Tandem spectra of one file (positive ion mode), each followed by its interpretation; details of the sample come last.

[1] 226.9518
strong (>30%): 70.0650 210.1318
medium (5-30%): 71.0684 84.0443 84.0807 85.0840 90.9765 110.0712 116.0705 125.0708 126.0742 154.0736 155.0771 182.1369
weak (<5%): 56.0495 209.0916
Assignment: Unassigned. Elutes at 1.1 min.

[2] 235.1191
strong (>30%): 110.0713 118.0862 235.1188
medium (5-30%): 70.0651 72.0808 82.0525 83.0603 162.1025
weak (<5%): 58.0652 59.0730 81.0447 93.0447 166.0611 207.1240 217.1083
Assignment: Likely Cyclo(his-pro), O=C1C(Cc2cnc[nH]2)N=C(O)C2CCCN12 (C11H14N4O2, [M+H]+). Class: Carboxylic acids and derivatives. Elutes at 1.2 min.
Candidates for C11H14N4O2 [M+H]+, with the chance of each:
  Cyclo(his-pro), O=C1C(Cc2cnc[nH]2)N=C(O)C2CCCN12, p=0.74
  not listed, p=0.26
Assigned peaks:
  58.0652 C3H8N+
  70.0651 C4H8N+ pyrrolinium (proline/pyrrolidine immonium)
  72.0808 C4H10N+
  81.0447 C4H5N2+ from *Cc1cnc[nH]1
  83.0603 C4H7N2+ from *Cc1cnc[nH]1
  93.0447 C5H5N2+
  110.0713 C5H8N3+ histidine immonium
  118.0862 C5H12NO2+
  162.1025 C9H12N3+
  166.0611 C7H8N3O2+
  207.1240 C10H15N4O+
  217.1083 C11H13N4O+
  235.1188 precursor

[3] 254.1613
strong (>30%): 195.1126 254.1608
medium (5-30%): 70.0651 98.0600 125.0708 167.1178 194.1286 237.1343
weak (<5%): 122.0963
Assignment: [M+H]+ of C11H19N5O2; a weak lead is Verpacamide A, NC(N)=NCCCC1NC(=O)C2CCCN2C1=O or something close to it. Class: Carboxylic acids and derivatives. Elutes at 1.5 min.
Candidates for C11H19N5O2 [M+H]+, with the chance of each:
  Verpacamide A, NC(N)=NCCCC1NC(=O)C2CCCN2C1=O, p=0.59
  not listed, p=0.41
Assigned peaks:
  70.0651 C4H8N+
  98.0600 C5H8NO+
  122.0963 C8H12N+
  125.0708 C6H9N2O+
  167.1178 C9H15N2O+
  194.1286 C10H16N3O+
  195.1126 C10H15N2O2+
  237.1343 C11H17N4O2+
  254.1608 precursor

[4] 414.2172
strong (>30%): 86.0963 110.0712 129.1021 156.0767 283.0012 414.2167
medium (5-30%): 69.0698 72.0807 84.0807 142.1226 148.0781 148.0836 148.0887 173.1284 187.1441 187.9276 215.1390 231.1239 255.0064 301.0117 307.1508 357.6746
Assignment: Fragments with one fitting formula: 173.1284 C8H17N2O2+, 156.0767 C6H10N3O2+, 142.1226 C8H16NO+, 129.1021 C6H13N2O+, 110.0712 C5H8N3+, 86.0963 C5H12N+, 84.0807 C5H10N+, 72.0807 C4H10N+, 69.0698 C5H9+. Often a marker: 110.0712 (histidine immonium), 86.0963 (leucine or isoleucine immonium), 84.0807 (lysine or pipecolate immonium); isomers are possible. Tentative formulas, best first: C18H32N5O4S+, score 0.20. Elutes at 1.6 min.

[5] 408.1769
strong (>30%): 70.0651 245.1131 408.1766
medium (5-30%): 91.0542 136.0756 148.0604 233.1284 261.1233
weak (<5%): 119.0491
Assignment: Likely Tyr-Pro-Glu, NC(Cc1ccc(O)cc1)C(=O)N1CCCC1C(=O)NC(CCC(=O)O)C(=O)O or a close isomer (C19H25N3O7, [M+H]+). Class: Polypeptides. Elutes at 2.2 min.
Candidates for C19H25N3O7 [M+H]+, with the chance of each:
  Tyr-Pro-Glu, NC(Cc1ccc(O)cc1)C(=O)N1CCCC1C(=O)NC(CCC(=O)O)C(=O)O, p=0.77
  not listed, p=0.23
Assigned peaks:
  70.0651 C4H8N+
  91.0542 C7H7+
  119.0491 C8H7O+
  136.0756 C8H10NO+
  233.1284 C13H17N2O2+
  245.1131 C10H17N2O5+
  261.1233 C14H17N2O3+
  408.1766 precursor

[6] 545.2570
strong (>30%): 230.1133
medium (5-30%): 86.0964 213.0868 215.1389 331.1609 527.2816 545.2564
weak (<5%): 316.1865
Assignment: C22H37N6O10+; most likely C22H36N6O10 as [M+H]+. No structure assigned. Elutes at 2.9 min.
Assigned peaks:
  86.0964 C5H12N+
  213.0868 C9H13N2O4+
  215.1389 C10H19N2O3+
  230.1133 C9H16N3O4+
  316.1865 C14H26N3O5+
  331.1609 C13H23N4O6+
  545.2564 precursor

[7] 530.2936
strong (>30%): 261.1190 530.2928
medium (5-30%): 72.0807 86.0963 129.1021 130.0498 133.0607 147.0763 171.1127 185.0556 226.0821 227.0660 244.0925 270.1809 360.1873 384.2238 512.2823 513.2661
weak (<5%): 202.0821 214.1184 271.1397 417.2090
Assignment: [M+H]+ of C22H39N7O8; a weak lead is CCC(C)C(N)C(=O)NCC(=O)NC(C(=O)NC(CC(N)=O)C(=O)NC(CCC(N)=O)C(=O)O)C(C)C or something close to it. Elutes at 3.0 min.
Candidates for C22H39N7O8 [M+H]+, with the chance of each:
  CCC(C)C(N)C(=O)NCC(=O)NC(C(=O)NC(CC(N)=O)C(=O)NC(CCC(N)=O)C(=O)O)C(C)C, p=0.11
  CC(C)CC(N)C(=O)NCC(=O)NC(C(=O)NC(CC(N)=O)C(=O)NC(CCC(N)=O)C(=O)O)C(C)C (in silico), p=0.03
  not listed, p=0.86
Assigned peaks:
  72.0807 C4H10N+
  86.0963 C5H12N+
  129.1021 C6H13N2O+
  130.0498 C5H8NO3+
  133.0607 C4H9N2O3+
  147.0763 C5H11N2O3+
  171.1127 C8H15N2O2+
  185.0556 C7H9N2O4+
  202.0821 C7H12N3O4+
  214.1184 C9H16N3O3+
  226.0821 C9H12N3O4+
  227.0660 C9H11N2O5+
  244.0925 C9H14N3O5+
  261.1190 C9H17N4O5+
  270.1809 C13H24N3O3+
  271.1397 C11H19N4O4+
  360.1873 C14H26N5O6+
  384.2238 C17H30N5O5+
  417.2090 C16H29N6O7+
  512.2823 C22H38N7O7+
  513.2661 C22H37N6O8+
  530.2928 precursor

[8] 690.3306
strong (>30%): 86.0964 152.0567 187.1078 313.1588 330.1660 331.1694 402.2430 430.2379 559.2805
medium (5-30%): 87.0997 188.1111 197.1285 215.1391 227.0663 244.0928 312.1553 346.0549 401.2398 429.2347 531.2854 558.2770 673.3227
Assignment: C28H48N7O13+; most likely C28H47N7O13 as [M+H]+. No structure assigned. This scan alone may not settle the call. Elutes at 3.0 min.
Assigned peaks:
  86.0964 C5H12N+
  152.0567 C5H6N5O+
  187.1078 C8H15N2O3+
  197.1285 C10H17N2O2+
  215.1391 C10H19N2O3+
  227.0663 C9H11N2O5+
  244.0928 C9H14N3O5+
  312.1553 C14H22N3O5+
  313.1588 C23H21O+
  330.1660 C14H24N3O6+
  331.1694 C23H23O2+
  346.0549 C16H12NO8+
  401.2398 C18H33N4O6+
  429.2347 C19H33N4O7+
  558.2770 C24H40N5O10+

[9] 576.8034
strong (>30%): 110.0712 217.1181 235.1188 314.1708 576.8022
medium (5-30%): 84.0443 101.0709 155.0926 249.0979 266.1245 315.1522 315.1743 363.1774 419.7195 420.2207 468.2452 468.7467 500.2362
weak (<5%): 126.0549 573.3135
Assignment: Fragments with one fitting formula: 155.0926 C6H11N4O+, 110.0712 C5H8N3+, 101.0709 C4H9N2O+, 84.0443 C4H6NO+. Often a marker: 110.0712 (histidine immonium); isomers are possible. Elutes at 3.1 min.

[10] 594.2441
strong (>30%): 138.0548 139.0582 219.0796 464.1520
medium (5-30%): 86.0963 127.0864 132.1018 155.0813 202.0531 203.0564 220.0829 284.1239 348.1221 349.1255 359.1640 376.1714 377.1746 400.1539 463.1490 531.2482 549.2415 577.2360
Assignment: Ion formula probably C23H40N5O11S+. Elutes at 3.3 min.
Assigned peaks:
  86.0963 C5H12N+
  127.0864 C6H11N2O+
  132.1018 C6H14NO2+
  138.0548 C7H8NO2+
  155.0813 C7H11N2O2+
  202.0531 C8H12NO3S+
  284.1239 C12H18N3O5+
  348.1221 C13H22N3O6S+
  359.1640 C16H27N2O5S+
  376.1714 C15H26N3O8+
  377.1746 C16H29N2O6S+
  400.1539 C17H26N3O6S+
  463.1490 C17H27N4O9S+

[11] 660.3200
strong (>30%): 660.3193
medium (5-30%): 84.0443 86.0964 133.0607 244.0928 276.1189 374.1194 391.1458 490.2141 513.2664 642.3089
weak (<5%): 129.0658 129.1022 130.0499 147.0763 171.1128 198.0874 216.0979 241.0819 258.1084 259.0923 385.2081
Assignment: C27H46N7O12+; most likely C27H45N7O12 as [M+H]+. No structure assigned. Elutes at 4.1 min.
Assigned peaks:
  84.0443 C4H6NO+
  86.0964 C5H12N+
  129.0658 C5H9N2O2+
  129.1022 C6H13N2O+
  130.0499 C5H8NO3+
  133.0607 C4H9N2O3+
  147.0763 C5H11N2O3+
  171.1128 C8H15N2O2+
  198.0874 C8H12N3O3+
  216.0979 C8H14N3O4+
  241.0819 C10H13N2O5+
  244.0928 C9H14N3O5+
  258.1084 C10H16N3O5+
  259.0923 C10H15N2O6+
  276.1189 C10H18N3O6+
  374.1194 C14H20N3O9+
  385.2081 C17H29N4O6+
  391.1458 C14H23N4O9+
  490.2141 C19H32N5O10+
  642.3089 C27H44N7O11+
  660.3193 precursor

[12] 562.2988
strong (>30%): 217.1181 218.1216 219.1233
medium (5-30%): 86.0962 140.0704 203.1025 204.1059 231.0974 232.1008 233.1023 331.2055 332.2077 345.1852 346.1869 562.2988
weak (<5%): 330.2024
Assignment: Fragments with one fitting formula: 140.0704 C7H10NO2+, 86.0962 C5H12N+. Elutes at 4.2 min.

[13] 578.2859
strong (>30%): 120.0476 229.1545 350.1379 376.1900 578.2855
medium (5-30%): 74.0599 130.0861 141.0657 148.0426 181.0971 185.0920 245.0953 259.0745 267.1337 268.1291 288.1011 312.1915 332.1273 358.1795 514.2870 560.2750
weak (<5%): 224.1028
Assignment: Ion formula probably C24H44N5O9S+. Elutes at 5.7 min.
Assigned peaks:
  74.0599 C3H8NO+
  120.0476 C4H10NOS+
  130.0861 C6H12NO2+
  141.0657 C6H9N2O2+
  148.0426 C5H10NO2S+
  181.0971 C9H13N2O2+
  185.0920 C8H13N2O3+
  224.1028 C10H14N3O3+
  229.1545 C11H21N2O3+
  267.1337 C13H19N2O4+
  268.1291 C12H18N3O4+
  312.1915 C15H26N3O4+
  332.1273 C13H22N3O5S+
  350.1379 C13H24N3O6S+
  358.1795 C16H28N3O4S+
  376.1900 C16H30N3O5S+
  514.2870 C23H40N5O8+
  560.2750 C24H42N5O8S+
  578.2855 precursor

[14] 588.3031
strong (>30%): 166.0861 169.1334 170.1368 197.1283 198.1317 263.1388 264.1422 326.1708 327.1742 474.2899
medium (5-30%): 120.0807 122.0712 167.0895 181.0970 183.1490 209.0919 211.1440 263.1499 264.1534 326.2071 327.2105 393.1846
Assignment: Likely CC(C)C(NC(=O)C1CCCN1)C(=O)NC(CCC(=O)O)C(=O)N1CCCC1C(=O)NC(Cc1ccccc1)C(=O)O or a close isomer (C29H41N5O8, [M+H]+). Class: Polypeptides. Elutes at 5.9 min.
Candidates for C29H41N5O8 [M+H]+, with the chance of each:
  CC(C)C(NC(=O)C1CCCN1)C(=O)NC(CCC(=O)O)C(=O)N1CCCC1C(=O)NC(Cc1ccccc1)C(=O)O, p=0.76
  not listed, p=0.24
Assigned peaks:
  120.0807 C8H10N+
  122.0712 C6H8N3+
  166.0861 C9H12NO2+
  169.1334 C9H17N2O+
  181.0970 C9H13N2O2+
  183.1490 C10H19N2O+
  197.1283 C10H17N2O2+
  209.0919 C10H13N2O3+
  211.1440 C11H19N2O2+
  263.1388 C14H19N2O3+
  263.1499 C13H19N4O2+
  326.1708 C15H24N3O5+
  326.2071 C16H28N3O4+
  327.2105 C25H27+

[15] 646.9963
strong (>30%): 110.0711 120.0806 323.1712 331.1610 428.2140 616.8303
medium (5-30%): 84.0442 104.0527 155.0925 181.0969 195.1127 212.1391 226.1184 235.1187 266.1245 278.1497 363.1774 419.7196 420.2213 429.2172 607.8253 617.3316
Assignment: Fragments with one fitting formula: 155.0925 C6H11N4O+, 120.0806 C8H10N+, 110.0711 C5H8N3+, 84.0442 C4H6NO+. Often a marker: 120.0806 (phenylalanine immonium), 110.0711 (histidine immonium), 84.0442 (glutamate or glutamine fragment); isomers are possible. Elutes at 6.2 min.

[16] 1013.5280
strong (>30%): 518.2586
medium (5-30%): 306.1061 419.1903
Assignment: Ion formula probably C46H74N10NaO14+. Elutes at 7.3 min.

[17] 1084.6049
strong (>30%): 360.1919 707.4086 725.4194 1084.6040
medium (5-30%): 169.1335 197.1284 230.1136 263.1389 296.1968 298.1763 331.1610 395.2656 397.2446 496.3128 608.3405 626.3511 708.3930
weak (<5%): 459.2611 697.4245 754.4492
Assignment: [M+H]+ of C52H81N11O14; a weak lead is CC(C)C(NC(=O)C(NC(=O)C1CCCN1C(=O)C(NC(=O)C(CCC(N)=O)NC(=O)C(N)C(C)O)C(C)O)C(C)C)C(=O)NC(C(=O)N1CCCC1C(=O)N1CCCC1C(=O)NC(Cc1ccccc1)C(=O)O)C(C)C or something close to it. Elutes at 8.3 min.
Candidates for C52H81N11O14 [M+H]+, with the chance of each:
  CC(C)C(NC(=O)C(NC(=O)C1CCCN1C(=O)C(NC(=O)C(CCC(N)=O)NC(=O)C(N)C(C)O)C(C)O)C(C)C)C(=O)NC(C(=O)N1CCCC1C(=O)N1CCCC1C(=O)NC(Cc1ccccc1)C(=O)O)C(C)C, p=0.15
  not listed, p=0.85
Assigned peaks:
  169.1335 C9H17N2O+
  197.1284 C10H17N2O2+
  230.1136 C9H16N3O4+
  263.1389 C14H19N2O3+
  296.1968 C15H26N3O3+
  331.1610 C13H23N4O6+
  1084.6040 precursor

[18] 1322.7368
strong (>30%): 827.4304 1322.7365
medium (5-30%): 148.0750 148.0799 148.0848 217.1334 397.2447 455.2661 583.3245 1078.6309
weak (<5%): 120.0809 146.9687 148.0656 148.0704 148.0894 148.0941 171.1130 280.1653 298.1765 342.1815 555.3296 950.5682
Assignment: Fragments with one fitting formula: 171.1130 C8H15N2O2+, 120.0809 C8H10N+. Elutes at 9.0 min.

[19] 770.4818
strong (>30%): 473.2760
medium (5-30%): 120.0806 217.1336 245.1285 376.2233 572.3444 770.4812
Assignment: C40H64N7O8+; most likely C40H63N7O8 as [M+H]+. No structure assigned. Elutes at 9.1 min.
Candidates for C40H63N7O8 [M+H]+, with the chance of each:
  CC(C)CC(NC(=O)C(Cc1ccccc1)NC(=O)C1CCCN1C(=O)C1CCCN1C(=O)C(NC(=O)C(NC(=O)C(N)C(C)C)C(C)C)C(C)C)C(=O)O (in silico), p=0.14
  not listed, p=0.86
Assigned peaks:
  120.0806 C8H10N+
  217.1336 C13H17N2O+
  245.1285 C14H17N2O2+
  473.2760 C25H37N4O5+
  572.3444 C30H46N5O6+
  770.4812 precursor

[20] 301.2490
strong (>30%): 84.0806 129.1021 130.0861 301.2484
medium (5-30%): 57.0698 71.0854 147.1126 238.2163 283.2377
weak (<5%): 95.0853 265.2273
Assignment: [M+H]+ of C16H32N2O3; best candidate, uncertain: Lys-C10:0, CCCCCCCCCC(=O)NC(CCCCN)C(=O)O. Class: Carboxylic acids and derivatives. Elutes at 9.2 min.
Candidates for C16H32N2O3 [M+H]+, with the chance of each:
  Lys-C10:0, CCCCCCCCCC(=O)NC(CCCCN)C(=O)O, p=0.65
  not listed, p=0.35
Assigned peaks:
  57.0698 C4H9+
  71.0854 C5H11+
  84.0806 C5H10N+
  95.0853 C7H11+
  129.1021 C6H13N2O+
  130.0861 C6H12NO2+
  147.1126 C6H15N2O2+
  238.2163 C15H28NO+
  265.2273 C16H29N2O+
  283.2377 C16H31N2O2+
  301.2484 precursor

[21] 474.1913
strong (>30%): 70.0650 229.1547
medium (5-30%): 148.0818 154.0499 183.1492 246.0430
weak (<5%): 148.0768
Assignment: C20H32N3O8S+; most likely C20H31N3O8S as [M+H]+. No structure assigned. Elutes at 9.3 min.
Assigned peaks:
  70.0650 C4H8N+
  154.0499 C7H8NO3+
  183.1492 C10H19N2O+
  229.1547 C11H21N2O3+
  246.0430 C9H12NO5S+

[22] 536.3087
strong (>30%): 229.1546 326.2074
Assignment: Ion formula probably C26H42N5O7+. Elutes at 9.5 min.
Assigned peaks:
  229.1546 C11H21N2O3+
  326.2074 C16H28N3O4+

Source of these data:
Organism: Escherichia coli
Acquired on: Orbitrap Fusion Lumos
Preparation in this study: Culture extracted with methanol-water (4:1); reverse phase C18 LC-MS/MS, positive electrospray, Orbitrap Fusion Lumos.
Extract: methanol-water (4:1)
Bile acid set: conjugated (TG)
Genotype: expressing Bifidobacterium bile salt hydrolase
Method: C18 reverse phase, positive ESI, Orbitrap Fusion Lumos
Material: bacterial culture
Strain: BL21(DE3)
Treatment: untreated
Title: Bile salt hydrolase (BSH) recombinant Escherichia coli treated with Cholic acid / Deoxycholic acid, and Taurocholic acid / Glyocholic acid
